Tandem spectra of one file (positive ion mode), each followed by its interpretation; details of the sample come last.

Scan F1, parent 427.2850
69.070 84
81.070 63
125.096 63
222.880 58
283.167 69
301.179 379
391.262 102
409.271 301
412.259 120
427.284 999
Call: Ion formula probably C27H39O4+. A better scan would help confirm this. Retention 320 s.
Fragment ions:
- 427.284: C27H39O4+ precursor
- 391.262: C27H35O2+
- 301.179: C19H25O3+
- 125.096: C8H13O+
- 81.070: C6H9+
- 69.070: C5H9+

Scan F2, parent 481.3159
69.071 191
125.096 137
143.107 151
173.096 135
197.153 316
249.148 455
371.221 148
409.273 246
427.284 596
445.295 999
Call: Likely Ecdysterone, CC(C)(O)CCC(O)C(C)(O)C1CCC2(O)C3=CC(=O)C4CC(O)C(O)CC4(C)C3CCC12C (C27H44O7, [M+H]+). Likely class: Steroids and steroid derivatives. Retention 269 s.
Possible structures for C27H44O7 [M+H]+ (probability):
- Ecdysterone, CC(C)(O)CCC(O)C(C)(O)C1CCC2(O)C3=CC(=O)C4CC(O)C(O)CC4(C)C3CCC12C, p=0.75
- CC(C)(O)CCC(O)C(C)(O)C1CCC(=O)C23CC(=O)C4CC(O)C(O)CC4(C)C2CCC13C, p=0.03
- other, p=0.22
Fragment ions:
- 445.295: C27H41O5+
- 427.284: C27H39O4+
- 409.273: C27H37O3+
- 249.148: C15H21O3+
- 197.153: C12H21O2+
- 173.096: C12H13O+
- 143.107: C8H15O2+
- 125.096: C8H13O+
- 69.071: C5H9+

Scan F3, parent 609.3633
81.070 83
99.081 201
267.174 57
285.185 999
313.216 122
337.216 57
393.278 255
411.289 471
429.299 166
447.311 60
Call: Tentatively CC(C)(CCC(O)C(C)(O)C1CCC2(O)C3=CC(=O)C4CC(O)CCC4(C)C3CCC12C)OC1OC(CO)C(O)C(O)C1O or a related isomer (C33H54O11, [M+H-H2O]+). Likely class: Steroids and steroid derivatives. Retention 273 s.
Possible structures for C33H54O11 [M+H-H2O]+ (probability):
- CC(C)(CCC(O)C(C)(O)C1CCC2(O)C3=CC(=O)C4CC(O)CCC4(C)C3CCC12C)OC1OC(CO)C(O)C(O)C1O, p=0.28
- other, p=0.72
Fragment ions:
- 447.311: C27H43O5+
- 429.299: C27H41O4+
- 411.289: C27H39O3+
- 313.216: C21H29O2+
- 285.185: C19H25O2+
- 267.174: C19H23O+
- 99.081: C6H11O+
- 81.070: C6H9+

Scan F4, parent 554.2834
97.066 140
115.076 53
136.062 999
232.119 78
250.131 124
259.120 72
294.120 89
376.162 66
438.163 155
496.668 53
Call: By mass alone: 115.076 C6H11O2+, 97.066 C6H9O+. Retention 320 s.

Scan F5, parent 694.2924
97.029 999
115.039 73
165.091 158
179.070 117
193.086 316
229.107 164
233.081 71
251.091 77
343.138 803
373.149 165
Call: Tentative formulas, best first: C30H48NO17+ 0.87. Top candidate: [M+NH4]+ of C30H44O17. Assuming C30H48NO17+: fragments: 373.149 C17H25O9+, 343.138 C16H23O8+, 251.091 C13H15O5+, 233.081 C13H13O4+, 229.107 C11H17O5+, 193.086 C11H13O3+, 179.070 C10H11O3+, 165.091 C10H13O2+, 115.039 C5H7O3+, 97.029 C5H5O2+. Retention 319 s.

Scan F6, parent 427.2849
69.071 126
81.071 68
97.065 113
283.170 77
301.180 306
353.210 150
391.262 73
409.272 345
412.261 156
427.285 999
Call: Ion formula C27H39O4+; adduct and structure open. Likely class: Steroids and steroid derivatives. Retention 303 s.
Fragment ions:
- 427.285: C27H39O4+ precursor
- 412.261: C26H36O4+•
- 391.262: C27H35O2+
- 353.210: C23H29O3+
- 301.180: C19H25O3+
- 283.170: C19H23O2+
- 97.065: C6H9O+
- 81.071: C6H9+
- 69.071: C5H9+

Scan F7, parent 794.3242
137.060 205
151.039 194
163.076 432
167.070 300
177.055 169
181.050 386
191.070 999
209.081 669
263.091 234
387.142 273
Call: Tentatively COc1cc(C(O)C(CO)Oc2c(OC)cc(C3OC(c4cc(OC)c(O)c(OC)c4)C4COCC34)cc2OC)ccc1OC1OC(CO)C(O)C(O)C1O or a related isomer (C38H48O17, [M+NH4]+). Likely class: Lignan glycosides. Retention 304 s.
Fragment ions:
- 263.091: C14H15O5+
- 209.081: C11H13O4+
- 191.070: C11H11O3+
- 181.050: C9H9O4+
- 177.055: C10H9O3+
- 167.070: C9H11O3+
- 163.076: C10H11O2+
- 151.039: C8H7O3+
- 137.060: C8H9O2+

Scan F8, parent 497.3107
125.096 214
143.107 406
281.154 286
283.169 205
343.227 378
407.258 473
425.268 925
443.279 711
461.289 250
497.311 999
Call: Ion C27H45O8+, likely [M+H]+ of C27H44O8; structure open. Likely class: Steroids and steroid derivatives. Retention 270 s.
Possible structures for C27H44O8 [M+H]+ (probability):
- Turkesterone, CC(C)(O)CCC(O)C(C)(O)C1CCC2(O)C3=CC(=O)C4CC(O)C(O)CC4(C)C3C(O)CC12C, p=0.10
- CC(C)(O)CCC(O)C(C)(O)C1CCC2(O)C3=CC(=O)C4(O)CC(O)C(O)CC4(C)C3CCC12C, p=0.06
- other, p=0.84
Fragment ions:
- 497.311: C27H45O8+ precursor
- 461.289: C27H41O6+
- 443.279: C27H39O5+
- 425.268: C27H37O4+
- 407.258: C27H35O3+
- 143.107: C8H15O2+
- 125.096: C8H13O+

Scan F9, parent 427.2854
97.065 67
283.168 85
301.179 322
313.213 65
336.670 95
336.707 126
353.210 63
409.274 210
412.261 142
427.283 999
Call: Ion formula probably C27H39O4+. Retention 323 s.
Fragment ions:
- 427.283: C27H39O4+ precursor
- 412.261: C26H36O4+•
- 409.274: C27H37O3+
- 353.210: C23H29O3+
- 301.179: C19H25O3+
- 97.065: C6H9O+

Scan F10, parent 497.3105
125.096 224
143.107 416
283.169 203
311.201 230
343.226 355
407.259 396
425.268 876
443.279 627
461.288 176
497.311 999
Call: Ion C27H45O8+, likely [M+H]+ of C27H44O8; structure open. Likely class: Steroids and steroid derivatives. Retention 271 s.
Possible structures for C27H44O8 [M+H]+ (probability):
- Turkesterone, CC(C)(O)CCC(O)C(C)(O)C1CCC2(O)C3=CC(=O)C4CC(O)C(O)CC4(C)C3C(O)CC12C, p=0.10
- CC(C)(O)CCC(O)C(C)(O)C1CCC2(O)C3=CC(=O)C4(O)CC(O)C(O)CC4(C)C3CCC12C, p=0.06
- other, p=0.84
Fragment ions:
- 497.311: C27H45O8+ precursor
- 461.288: C27H41O6+
- 443.279: C27H39O5+
- 425.268: C27H37O4+
- 407.259: C27H35O3+
- 143.107: C8H15O2+
- 125.096: C8H13O+

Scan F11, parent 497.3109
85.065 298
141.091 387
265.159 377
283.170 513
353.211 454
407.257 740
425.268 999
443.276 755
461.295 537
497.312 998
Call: Ion C27H45O8+, likely [M+H]+ of C27H44O8; structure open. Likely class: Steroids and steroid derivatives. Retention 278 s.
Fragment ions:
- 497.312: C27H45O8+ precursor
- 425.268: C27H37O4+
- 407.257: C27H35O3+
- 265.159: C19H21O+
- 141.091: C8H13O2+
- 85.065: C5H9O+

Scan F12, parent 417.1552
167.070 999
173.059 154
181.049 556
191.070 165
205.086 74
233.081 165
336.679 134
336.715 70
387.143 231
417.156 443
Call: [M+H-H2O]+ of C22H26O9; best candidate, uncertain: Ciwujiatone, COc1cc(C(=O)C2COC(c3cc(OC)c(O)c(OC)c3)C2CO)cc(OC)c1O. Likely class: Furanoid lignans. Retention 321 s.
Possible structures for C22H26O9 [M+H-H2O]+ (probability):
- Ciwujiatone, COc1cc(C(=O)C2COC(c3cc(OC)c(O)c(OC)c3)C2CO)cc(OC)c1O, p=0.58
- COc1cc(C2OCC3C2COC3(O)c2cc(OC)c(O)c(OC)c2)cc(OC)c1O (in silico), p=0.03
- other, p=0.39
Fragment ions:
- 417.156: C22H25O8+ precursor
- 387.143: C21H23O7+
- 233.081: C13H13O4+
- 205.086: C12H13O3+
- 191.070: C11H11O3+
- 181.049: C9H9O4+
- 173.059: C11H9O2+
- 167.070: C9H11O3+

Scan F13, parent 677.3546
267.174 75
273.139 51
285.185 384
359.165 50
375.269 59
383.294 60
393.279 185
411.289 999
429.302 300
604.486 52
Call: Ion formula probably C36H53O12+. Likely class: Steroids and steroid derivatives. Retention 325 s.
Fragment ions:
- 429.302: C27H41O4+
- 411.289: C27H39O3+
- 393.279: C27H37O2+
- 383.294: C26H39O2+
- 375.269: C27H35O+
- 359.165: C24H23O3+
- 285.185: C19H25O2+
- 267.174: C19H23O+

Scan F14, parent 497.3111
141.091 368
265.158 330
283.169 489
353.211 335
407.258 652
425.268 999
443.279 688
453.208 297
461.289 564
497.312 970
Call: Ion C27H45O8+, likely [M+H]+ of C27H44O8; structure open. Likely class: Steroids and steroid derivatives. Retention 277 s.
Fragment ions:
- 497.312: C27H45O8+ precursor
- 461.289: C27H41O6+
- 443.279: C27H39O5+
- 425.268: C27H37O4+
- 407.258: C27H35O3+
- 265.158: C19H21O+
- 141.091: C8H13O2+

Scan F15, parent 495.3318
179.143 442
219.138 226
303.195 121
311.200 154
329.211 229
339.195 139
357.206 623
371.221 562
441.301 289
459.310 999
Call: [M+H]+ of C28H46O7; best candidate, uncertain: CC(CC(O)C(C)(O)C1CCC2(O)C3=C(CCC12C)C1(C)CC(O)C(O)CC1C(=O)C3)C(C)(C)O. Likely class: Steroids and steroid derivatives. Retention 279 s.
Possible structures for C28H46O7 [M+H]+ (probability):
- CC(CC(O)C(C)(O)C1CCC2(O)C3=C(CCC12C)C1(C)CC(O)C(O)CC1C(=O)C3)C(C)(C)O, p=0.56
- Panuosterone, CC(C)C(C)(O)CC(O)C(C)(O)C1CCC2(O)C3=CC(=O)C4CC(O)C(O)CC4(C)C3CCC12C, p=0.20
- makisterone B, CC(CO)C(C)CC(O)C(C)(O)C1CCC2(O)C3=CC(=O)C4CC(O)C(O)CC4(C)C3CCC12C, p=0.09
- CC(CO)CC(C)C(O)C(C)(O)C1CCC2(O)C3=CC(=O)C4CC(O)C(O)CC4(C)C3CCC12C, p=0.04
- other, p=0.11
Fragment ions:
- 459.310: C28H43O5+
- 441.301: C28H41O4+
- 303.195: C19H27O3+
- 219.138: C14H19O2+
- 179.143: C12H19O+

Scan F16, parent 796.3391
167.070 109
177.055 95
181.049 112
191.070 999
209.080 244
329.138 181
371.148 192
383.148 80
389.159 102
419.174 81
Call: Ion C38H54NO17+, likely [M+NH4]+ of C38H50O17; structure open. A better scan would help confirm this. Retention 292 s.
Fragment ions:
- 419.174: C15H31O13+
- 389.159: C21H25O7+
- 383.148: C22H23O6+
- 371.148: C21H23O6+
- 329.138: C19H21O5+
- 209.080: C11H13O4+
- 191.070: C11H11O3+
- 181.049: C9H9O4+
- 177.055: C10H9O3+
- 167.070: C9H11O3+

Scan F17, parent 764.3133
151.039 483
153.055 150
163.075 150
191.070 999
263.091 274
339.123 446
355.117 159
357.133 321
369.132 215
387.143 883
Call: Tentatively COc1cc(C2OC(c3cc(OC)c(OC(CO)C(O)c4ccc(OC5OC(CO)C(O)C(O)C5O)c(OC)c4)c(OC)c3)C3COCC23)ccc1O or a related isomer (C37H46O16, [M+NH4]+). Likely class: Lignan glycosides. Retention 302 s.
Fragment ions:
- 387.143: C21H23O7+
- 357.133: C20H21O6+
- 355.117: C20H19O6+
- 339.123: C20H19O5+
- 263.091: C14H15O5+
- 191.070: C11H11O3+
- 163.075: C10H11O2+
- 153.055: C8H9O3+
- 151.039: C8H7O3+

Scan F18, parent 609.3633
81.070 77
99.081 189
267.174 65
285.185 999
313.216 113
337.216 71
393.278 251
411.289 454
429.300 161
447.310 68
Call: Tentatively CC(C)(CCC(O)C(C)(O)C1CCC2(O)C3=CC(=O)C4CC(O)CCC4(C)C3CCC12C)OC1OC(CO)C(O)C(O)C1O or a related isomer (C33H54O11, [M+H-H2O]+). Likely class: Steroids and steroid derivatives. Retention 272 s.
Possible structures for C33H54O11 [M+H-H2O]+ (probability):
- CC(C)(CCC(O)C(C)(O)C1CCC2(O)C3=CC(=O)C4CC(O)CCC4(C)C3CCC12C)OC1OC(CO)C(O)C(O)C1O, p=0.28
- other, p=0.72
Fragment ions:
- 447.310: C27H43O5+
- 429.300: C27H41O4+
- 411.289: C27H39O3+
- 313.216: C21H29O2+
- 285.185: C19H25O2+
- 267.174: C19H23O+
- 99.081: C6H11O+
- 81.070: C6H9+

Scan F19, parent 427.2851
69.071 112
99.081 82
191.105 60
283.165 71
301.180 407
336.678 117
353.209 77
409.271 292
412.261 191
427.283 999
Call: Ion formula probably C27H39O4+. A better scan would help confirm this. Retention 319 s.
Fragment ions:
- 427.283: C27H39O4+ precursor
- 412.261: C26H36O4+•
- 301.180: C19H25O3+
- 99.081: C6H11O+
- 69.071: C5H9+

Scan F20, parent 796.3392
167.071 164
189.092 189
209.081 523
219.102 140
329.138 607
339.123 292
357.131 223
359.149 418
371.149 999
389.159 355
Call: Ion C38H54NO17+, likely [M+NH4]+ of C38H50O17; structure open. A better scan would help confirm this. Retention 288 s.
Fragment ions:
- 389.159: C21H25O7+
- 371.149: C21H23O6+
- 359.149: C20H23O6+
- 339.123: C20H19O5+
- 329.138: C19H21O5+
- 219.102: C13H15O3+
- 209.081: C11H13O4+
- 189.092: C12H13O2+
- 167.071: C9H11O3+

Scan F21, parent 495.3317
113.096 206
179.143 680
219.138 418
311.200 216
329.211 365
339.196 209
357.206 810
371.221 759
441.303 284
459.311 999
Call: [M+H]+ of C28H46O7; best candidate, uncertain: CC(CC(O)C(C)(O)C1CCC2(O)C3=C(CCC12C)C1(C)CC(O)C(O)CC1C(=O)C3)C(C)(C)O. Likely class: Steroids and steroid derivatives. Retention 280 s.
Possible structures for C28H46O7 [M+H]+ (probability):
- CC(CC(O)C(C)(O)C1CCC2(O)C3=C(CCC12C)C1(C)CC(O)C(O)CC1C(=O)C3)C(C)(C)O, p=0.56
- Panuosterone, CC(C)C(C)(O)CC(O)C(C)(O)C1CCC2(O)C3=CC(=O)C4CC(O)C(O)CC4(C)C3CCC12C, p=0.20
- makisterone B, CC(CO)C(C)CC(O)C(C)(O)C1CCC2(O)C3=CC(=O)C4CC(O)C(O)CC4(C)C3CCC12C, p=0.09
- CC(CO)CC(C)C(O)C(C)(O)C1CCC2(O)C3=CC(=O)C4CC(O)C(O)CC4(C)C3CCC12C, p=0.04
- other, p=0.11
Fragment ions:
- 459.311: C28H43O5+
- 219.138: C14H19O2+
- 179.143: C12H19O+
- 113.096: C7H13O+

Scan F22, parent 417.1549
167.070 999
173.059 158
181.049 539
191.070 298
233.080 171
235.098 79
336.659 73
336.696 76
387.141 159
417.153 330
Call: [M+H-H2O]+ of C22H26O9; best candidate, uncertain: Ciwujiatone, COc1cc(C(=O)C2COC(c3cc(OC)c(O)c(OC)c3)C2CO)cc(OC)c1O. Likely class: Furanoid lignans. Retention 320 s.
Possible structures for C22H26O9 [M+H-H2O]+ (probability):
- Ciwujiatone, COc1cc(C(=O)C2COC(c3cc(OC)c(O)c(OC)c3)C2CO)cc(OC)c1O, p=0.59
- COc1cc(C2OCC3C2COC3(O)c2cc(OC)c(O)c(OC)c2)cc(OC)c1O (in silico), p=0.03
- other, p=0.38
Fragment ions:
- 417.153: C22H25O8+ precursor
- 235.098: C13H15O4+
- 233.080: C13H13O4+
- 191.070: C11H11O3+
- 181.049: C9H9O4+
- 173.059: C11H9O2+
- 167.070: C9H11O3+

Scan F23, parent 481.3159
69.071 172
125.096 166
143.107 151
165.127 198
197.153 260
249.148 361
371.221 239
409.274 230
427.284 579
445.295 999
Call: Likely Ecdysterone, CC(C)(O)CCC(O)C(C)(O)C1CCC2(O)C3=CC(=O)C4CC(O)C(O)CC4(C)C3CCC12C (C27H44O7, [M+H]+). Likely class: Steroids and steroid derivatives. Retention 267 s.
Possible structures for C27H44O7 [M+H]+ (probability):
- Ecdysterone, CC(C)(O)CCC(O)C(C)(O)C1CCC2(O)C3=CC(=O)C4CC(O)C(O)CC4(C)C3CCC12C, p=0.76
- CC(C)(O)CCC(O)C(C)(O)C1CCC(=O)C23CC(=O)C4CC(O)C(O)CC4(C)C2CCC13C, p=0.03
- other, p=0.21
Fragment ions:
- 445.295: C27H41O5+
- 427.284: C27H39O4+
- 409.274: C27H37O3+
- 249.148: C15H21O3+
- 197.153: C12H21O2+
- 165.127: C11H17O+
- 143.107: C8H15O2+
- 125.096: C8H13O+
- 69.071: C5H9+

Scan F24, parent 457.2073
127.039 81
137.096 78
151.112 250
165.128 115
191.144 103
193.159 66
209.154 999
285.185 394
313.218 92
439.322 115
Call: Ion C22H33O10+, likely [M+H]+ of C22H32O10; structure open. Retention 304 s.
Possible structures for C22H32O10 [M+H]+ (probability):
- CC1=CC(=O)CC(C)(C)C1C=CC(C)OC1OC(COC(=O)CC(=O)O)C(O)C(O)C1O (in silico), p=0.15
- other, p=0.85
Fragment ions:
- 285.185: C19H25O2+
- 209.154: C13H21O2+
- 193.159: C13H21O+
- 191.144: C13H19O+
- 165.128: C11H17O+
- 151.112: C10H15O+
- 137.096: C9H13O+
- 127.039: C6H7O3+

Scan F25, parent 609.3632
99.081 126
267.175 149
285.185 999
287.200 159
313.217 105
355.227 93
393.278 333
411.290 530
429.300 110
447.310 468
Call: Tentatively CC(C)(CCC(O)C(C)(O)C1CCC2(O)C3=CC(=O)C4CC(O)CCC4(C)C3CCC12C)OC1OC(CO)C(O)C(O)C1O or a related isomer (C33H54O11, [M+H-H2O]+). Likely class: Steroids and steroid derivatives. Retention 268 s.
Possible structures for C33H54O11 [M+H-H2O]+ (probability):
- CC(C)(CCC(O)C(C)(O)C1CCC2(O)C3=CC(=O)C4CC(O)CCC4(C)C3CCC12C)OC1OC(CO)C(O)C(O)C1O, p=0.28
- other, p=0.72
Fragment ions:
- 447.310: C27H43O5+
- 429.300: C27H41O4+
- 411.290: C27H39O3+
- 355.227: C23H31O3+
- 313.217: C21H29O2+
- 287.200: C19H27O2+
- 285.185: C19H25O2+
- 267.175: C19H23O+
- 99.081: C6H11O+

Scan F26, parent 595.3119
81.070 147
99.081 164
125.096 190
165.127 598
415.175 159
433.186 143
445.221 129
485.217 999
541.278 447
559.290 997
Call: Mass differences fit 2 H2O to 559.290. By mass alone: 99.081 C6H11O+, 81.070 C6H9+. Tentative formulas, best first: C32H43N4O7+ 0.12. Retention 314 s.

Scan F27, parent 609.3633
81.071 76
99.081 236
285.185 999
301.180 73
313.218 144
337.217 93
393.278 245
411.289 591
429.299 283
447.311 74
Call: Tentatively CC(C)(CCC(O)C(C)(O)C1CCC2(O)C3=CC(=O)C4CC(O)CCC4(C)C3CCC12C)OC1OC(CO)C(O)C(O)C1O or a related isomer (C33H54O11, [M+H-H2O]+). Likely class: Steroids and steroid derivatives. Retention 274 s.
Possible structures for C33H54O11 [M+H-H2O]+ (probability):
- CC(C)(CCC(O)C(C)(O)C1CCC2(O)C3=CC(=O)C4CC(O)CCC4(C)C3CCC12C)OC1OC(CO)C(O)C(O)C1O, p=0.28
- other, p=0.72
Fragment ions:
- 447.311: C27H43O5+
- 429.299: C27H41O4+
- 411.289: C27H39O3+
- 313.218: C21H29O2+
- 301.180: C19H25O3+
- 285.185: C19H25O2+
- 99.081: C6H11O+
- 81.071: C6H9+

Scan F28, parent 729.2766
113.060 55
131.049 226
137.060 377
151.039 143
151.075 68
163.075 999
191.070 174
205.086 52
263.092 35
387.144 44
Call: Ion formula probably C37H45O15+. Retention 309 s.
Fragment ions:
- 387.144: C21H23O7+
- 205.086: C12H13O3+
- 191.070: C11H11O3+
- 163.075: C10H11O2+
- 151.075: C9H11O2+
- 151.039: C8H7O3+
- 137.060: C8H9O2+
- 131.049: C9H7O+
- 113.060: C6H9O2+

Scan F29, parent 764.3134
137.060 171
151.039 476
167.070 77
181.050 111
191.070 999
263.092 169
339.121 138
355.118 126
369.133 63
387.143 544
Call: Tentatively COc1cc(C2OC(c3cc(OC)c(OC(CO)C(O)c4ccc(OC5OC(CO)C(O)C(O)C5O)c(OC)c4)c(OC)c3)C3COCC23)ccc1O or a related isomer (C37H46O16, [M+NH4]+). Likely class: Lignan glycosides. Retention 303 s.
Fragment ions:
- 387.143: C21H23O7+
- 369.133: C21H21O6+
- 355.118: C20H19O6+
- 339.121: C20H19O5+
- 263.092: C14H15O5+
- 191.070: C11H11O3+
- 181.050: C9H9O4+
- 167.070: C9H11O3+
- 151.039: C8H7O3+
- 137.060: C8H9O2+

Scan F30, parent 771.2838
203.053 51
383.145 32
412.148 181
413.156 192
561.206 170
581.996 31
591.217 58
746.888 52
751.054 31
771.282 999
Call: Ion C37H48NaO16+, likely [M+Na]+ of C37H48O16; structure open. A better scan would help confirm this. Retention 298 s.
Possible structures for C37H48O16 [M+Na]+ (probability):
- COc1cc(C(O)C(CO)Oc2c(OC)cc(C3Oc4c(OC)cc(CCCO)cc4C3CO)cc2OC)ccc1OC1OC(CO)C(O)C(O)C1O (in silico), p=0.10
- COc1cc(CC2COC(c3cc(OC)c(OC(CO)C(O)c4ccc(OC5OC(CO)C(O)C(O)C5O)c(OC)c4)c(OC)c3)C2CO)ccc1O (in silico), p=0.06
- other, p=0.84
Fragment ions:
- 771.282: C37H48NaO16+ precursor
- 383.145: C29H19O+
- 203.053: C6H12NaO6+

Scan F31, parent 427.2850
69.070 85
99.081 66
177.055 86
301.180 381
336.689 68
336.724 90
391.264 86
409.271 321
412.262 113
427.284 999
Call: Ion formula probably C27H39O4+. Retention 325 s.
Possible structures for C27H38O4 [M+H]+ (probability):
- CC1CCC2(OC1)OC1CC3C4CC(=O)C5=CC(=O)CCC5(C)C4CCC3(C)C1C2C, p=0.16
- CC1CCC2(OC1)OC1CC3C4CCC5CC(=O)C=CC5(C)C4CC(=O)C3(C)C1C2C, p=0.03
- other, p=0.81
Fragment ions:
- 427.284: C27H39O4+ precursor
- 412.262: C26H36O4+•
- 391.264: C27H35O2+
- 301.180: C19H25O3+
- 177.055: C10H9O3+
- 99.081: C6H11O+
- 69.070: C5H9+

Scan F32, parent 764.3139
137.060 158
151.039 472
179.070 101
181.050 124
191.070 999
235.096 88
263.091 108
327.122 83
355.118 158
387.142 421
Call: Tentatively COc1cc(C2OC(c3cc(OC)c(OC(CO)C(O)c4ccc(OC5OC(CO)C(O)C(O)C5O)c(OC)c4)c(OC)c3)C3COCC23)ccc1O or a related isomer (C37H46O16, [M+NH4]+). Likely class: Lignan glycosides. Retention 317 s.
Fragment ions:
- 387.142: C21H23O7+
- 355.118: C20H19O6+
- 327.122: C19H19O5+
- 263.091: C14H15O5+
- 235.096: C13H15O4+
- 191.070: C11H11O3+
- 181.050: C9H9O4+
- 179.070: C10H11O3+
- 151.039: C8H7O3+
- 137.060: C8H9O2+

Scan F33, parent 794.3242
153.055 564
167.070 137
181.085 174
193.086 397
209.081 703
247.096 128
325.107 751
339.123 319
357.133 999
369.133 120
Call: Tentatively COc1cc(C(O)C(CO)Oc2c(OC)cc(C3OC(c4cc(OC)c(O)c(OC)c4)C4COCC34)cc2OC)ccc1OC1OC(CO)C(O)C(O)C1O or a related isomer (C38H48O17, [M+NH4]+). Likely class: Lignan glycosides. Retention 289 s.
Fragment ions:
- 369.133: C21H21O6+
- 357.133: C20H21O6+
- 339.123: C20H19O5+
- 325.107: C19H17O5+
- 247.096: C14H15O4+
- 209.081: C11H13O4+
- 193.086: C11H13O3+
- 181.085: C10H13O3+
- 167.070: C9H11O3+
- 153.055: C8H9O3+

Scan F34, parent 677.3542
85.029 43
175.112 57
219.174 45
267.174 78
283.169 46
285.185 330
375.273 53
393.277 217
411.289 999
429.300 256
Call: Ion formula probably C36H53O12+. Retention 324 s.
Fragment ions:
- 429.300: C27H41O4+
- 411.289: C27H39O3+
- 375.273: C20H39O6+
- 285.185: C19H25O2+
- 283.169: C19H23O2+
- 267.174: C19H23O+
- 219.174: C15H23O+
- 175.112: C12H15O+
- 85.029: C4H5O2+

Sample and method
Species: Atriplex canescens
Acquired on: Orbitrap Fusion
Study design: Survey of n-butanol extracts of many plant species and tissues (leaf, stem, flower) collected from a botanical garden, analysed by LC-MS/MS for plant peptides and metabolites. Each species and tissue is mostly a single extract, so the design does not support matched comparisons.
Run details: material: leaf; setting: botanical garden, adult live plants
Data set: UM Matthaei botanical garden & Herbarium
Keywords: Plant peptides
Accession: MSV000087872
